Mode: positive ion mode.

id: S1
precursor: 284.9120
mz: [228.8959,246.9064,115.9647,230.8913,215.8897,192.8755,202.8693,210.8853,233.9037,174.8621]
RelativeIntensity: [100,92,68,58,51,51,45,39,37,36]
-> Reads as inorganic or metal-containing ion. It comes off at 655 s.

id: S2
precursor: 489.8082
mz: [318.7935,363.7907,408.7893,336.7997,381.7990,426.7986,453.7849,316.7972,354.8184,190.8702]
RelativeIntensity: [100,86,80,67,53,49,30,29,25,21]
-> Reads as inorganic or metal-containing ion. It comes off at 721 s.

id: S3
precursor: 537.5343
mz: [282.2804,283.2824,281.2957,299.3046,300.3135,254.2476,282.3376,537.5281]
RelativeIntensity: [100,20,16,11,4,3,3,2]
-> Tentatively N-[2-(hexadecanoylamino)ethyl]hexadecanamide, CCCCCCCCCCCCCCCC(=O)NCCNC(=O)CCCCCCCCCCCCCCC or a related isomer (C34H68N2O2, [M+H]+). Class: Fatty Acyls. It comes off at 677 s.
Chance of each structure for C34H68N2O2 [M+H]+: N-[2-(hexadecanoylamino)ethyl]hexadecanamide, CCCCCCCCCCCCCCCC(=O)NCCNC(=O)CCCCCCCCCCCCCCC, p=0.68; none of these, p=0.32

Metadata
Mass spectrometer: maXis
Study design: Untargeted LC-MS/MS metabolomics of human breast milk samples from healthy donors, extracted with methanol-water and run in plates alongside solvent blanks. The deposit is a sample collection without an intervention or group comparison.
Method: positive ESI, C18 RP-UPLC, maXis Impact, methanol blank
Run type: blank
